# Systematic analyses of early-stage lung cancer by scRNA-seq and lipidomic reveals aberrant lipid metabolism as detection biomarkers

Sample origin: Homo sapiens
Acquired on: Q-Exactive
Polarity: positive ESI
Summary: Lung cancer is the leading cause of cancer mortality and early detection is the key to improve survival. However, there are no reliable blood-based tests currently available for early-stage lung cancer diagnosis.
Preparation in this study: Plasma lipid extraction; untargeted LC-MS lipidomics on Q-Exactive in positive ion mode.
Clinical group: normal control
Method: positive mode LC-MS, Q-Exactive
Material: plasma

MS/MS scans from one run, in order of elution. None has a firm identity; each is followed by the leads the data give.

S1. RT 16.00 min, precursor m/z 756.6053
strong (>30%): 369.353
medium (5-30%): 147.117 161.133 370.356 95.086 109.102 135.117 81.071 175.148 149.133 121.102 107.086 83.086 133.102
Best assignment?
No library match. Formula: undetermined. Small ions: 133.102 C10H13+, 121.102 C9H13+, 109.102 C8H13+, 107.086 C8H11+, 95.086 C7H11+, 83.086 C6H11+, 81.071 C6H9+.

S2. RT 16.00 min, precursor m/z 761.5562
strong (>30%): 184.074 761.559 [precursor] 369.352 357.241
medium (5-30%): 370.356 59.061 [C2H7N2+] 86.097 [C5H12N+] 147.117 [C11H15+] 725.586 161.133 [C12H17+] 399.363 95.086 [C7H11+] 109.102 [C8H13+] 81.071 [C6H9+]
Which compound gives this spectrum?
Tentatively the lipid SM 39:7;O2 (C44H77N2O6P, [M+H]+).

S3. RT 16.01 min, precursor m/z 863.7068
strong (>30%): 863.713 [precursor] 88.113 95.086 [C7H11+]
medium (5-30%): 81.071 [C6H9+] 67.055 [C5H7+] 102.129 109.102 [C8H13+] 83.086 [C6H11+] 69.071 [C5H9+] 71.087 [C5H11+] 74.097 577.521 91.930 97.102 [C7H13+]
Annotation?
Ion formula C54H96NaO6+; adduct and structure open. Likely class: Glycerolipids.

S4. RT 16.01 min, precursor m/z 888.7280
strong (>30%): 88.113 [C5H14N+] 551.505
medium (5-30%): 95.086 [C7H11+] 81.071 [C6H9+] 615.477 102.129 [C6H16N+] 71.086 [C5H11+] 577.520 67.055 [C5H7+] 109.102 [C8H13+] 69.071 [C5H9+] 83.086 [C6H11+] 74.097 [C4H12N+] 85.102 [C6H13+]
What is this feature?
Tentative composition C52H99NNaO8+. Another ion of the same compound would help confirm this.

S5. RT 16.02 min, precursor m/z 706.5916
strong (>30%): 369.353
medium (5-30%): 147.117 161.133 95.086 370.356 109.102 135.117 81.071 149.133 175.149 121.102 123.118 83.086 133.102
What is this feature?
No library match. Candidate ion formulas, none certain: C50H76NO+, score 0.14. Small ions: 123.118 C9H15+, 121.102 C9H13+, 109.102 C8H13+, 95.086 C7H11+, 83.086 C6H11+, 81.071 C6H9+.

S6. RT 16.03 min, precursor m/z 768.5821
strong (>30%): 367.337 [C27H43+] 95.086 [C7H11+] 81.071 [C6H9+] 403.314 399.364 [C28H47O+] 159.117 [C12H15+] 109.102 [C8H13+] 105.071 [C8H9+] 523.475
medium (5-30%): 71.086 [C5H11+] 69.071 [C5H9+] 83.086 [C6H11+] 368.340 495.442
What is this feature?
Tentative composition C40H82NO12+. This spectrum alone may not be enough to confirm it.

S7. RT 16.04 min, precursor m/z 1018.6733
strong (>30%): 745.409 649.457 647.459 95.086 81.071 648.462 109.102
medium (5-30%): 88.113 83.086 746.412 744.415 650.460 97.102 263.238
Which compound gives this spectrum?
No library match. Formula: undetermined. Small ions: 109.102 C8H13+, 97.102 C7H13+, 95.086 C7H11+, 88.113 C5H14N+, 83.086 C6H11+, 81.071 C6H9+.

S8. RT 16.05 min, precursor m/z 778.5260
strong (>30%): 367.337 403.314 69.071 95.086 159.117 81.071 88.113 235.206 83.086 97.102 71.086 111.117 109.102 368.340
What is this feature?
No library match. Formula: undetermined. Small ions: 111.117 C8H15+, 109.102 C8H13+, 97.102 C7H13+, 95.086 C7H11+, 88.113 C5H14N+, 83.086 C6H11+, 81.071 C6H9+, 71.086 C5H11+, 69.071 C5H9+.

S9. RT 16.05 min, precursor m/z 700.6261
strong (>30%): 143.017 [C6H7O2S+] 89.006 [C3H5OS+] 55.019 [C3H3O+] 413.310 115.022 [C5H7OS+]
medium (5-30%): 73.029 [C3H5O2+] 161.027 [C6H9O3S+] 683.601 [C42H83O4S+ loss of NH3] 414.313
weak (<5%): 91.928 71.086 59.061
Identity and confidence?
Tentative composition C42H86NO4S+.
Possible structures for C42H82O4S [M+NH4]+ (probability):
  CC(C)CCCCCCCCCCCCCCCOC(=O)CCSCCC(=O)OCCCCCCCCCCCCCCCC(C)C (0.20)
  octadecyl 3-(3-octadecoxy-3-oxopropyl)sulfanylpropanoate, CCCCCCCCCCCCCCCCCCOC(=O)CCSCCC(=O)OCCCCCCCCCCCCCCCCCC (0.11)
  CCCCCCCCC(CCCCCCCC)COC(=O)CCSCCC(=O)OCC(CCCCCCCC)CCCCCCCC (0.07)
  not listed (0.62)

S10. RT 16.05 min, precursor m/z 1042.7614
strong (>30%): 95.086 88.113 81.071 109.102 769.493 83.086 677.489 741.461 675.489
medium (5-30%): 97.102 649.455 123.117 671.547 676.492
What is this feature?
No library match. Formula: undetermined. Small ions: 123.117 C9H15+, 109.102 C8H13+, 97.102 C7H13+, 95.086 C7H11+, 88.113 C5H14N+, 83.086 C6H11+, 81.071 C6H9+.

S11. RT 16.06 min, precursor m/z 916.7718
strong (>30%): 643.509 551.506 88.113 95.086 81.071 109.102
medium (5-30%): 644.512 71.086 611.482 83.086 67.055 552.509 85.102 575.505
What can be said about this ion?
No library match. Formula: undetermined. Small ions: 109.102 C8H13+, 95.086 C7H11+, 88.113 C5H14N+, 85.102 C6H13+, 83.086 C6H11+, 81.071 C6H9+, 71.086 C5H11+, 67.055 C5H7+.

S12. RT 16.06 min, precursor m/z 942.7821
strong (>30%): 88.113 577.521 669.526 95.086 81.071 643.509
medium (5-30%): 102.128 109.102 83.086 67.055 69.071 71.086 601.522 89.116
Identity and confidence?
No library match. Formula: undetermined. Small ions: 109.102 C8H13+, 102.128 C6H16N+, 95.086 C7H11+, 88.113 C5H14N+, 83.086 C6H11+, 81.071 C6H9+, 71.086 C5H11+, 69.071 C5H9+, 67.055 C5H7+.

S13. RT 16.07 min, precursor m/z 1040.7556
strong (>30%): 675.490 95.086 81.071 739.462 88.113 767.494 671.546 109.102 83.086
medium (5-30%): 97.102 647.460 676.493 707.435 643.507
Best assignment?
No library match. Formula: undetermined. Small ions: 109.102 C8H13+, 97.102 C7H13+, 95.086 C7H11+, 88.113 C5H14N+, 83.086 C6H11+, 81.071 C6H9+.

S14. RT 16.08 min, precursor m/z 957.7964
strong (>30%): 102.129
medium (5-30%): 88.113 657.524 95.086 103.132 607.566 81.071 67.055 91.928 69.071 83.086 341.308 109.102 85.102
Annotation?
Tentative composition C63H105O6+. Another ion of the same compound would help confirm this. Some main peaks are unassigned, so the spectrum may be mixed.

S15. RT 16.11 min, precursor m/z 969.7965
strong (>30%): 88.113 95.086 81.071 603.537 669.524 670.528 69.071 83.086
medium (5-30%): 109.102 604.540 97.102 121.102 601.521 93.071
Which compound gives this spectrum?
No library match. Formula: undetermined. Small ions: 121.102 C9H13+, 109.102 C8H13+, 97.102 C7H13+, 95.086 C7H11+, 93.071 C7H9+, 88.113 C5H14N+, 83.086 C6H11+, 81.071 C6H9+, 69.071 C5H9+.
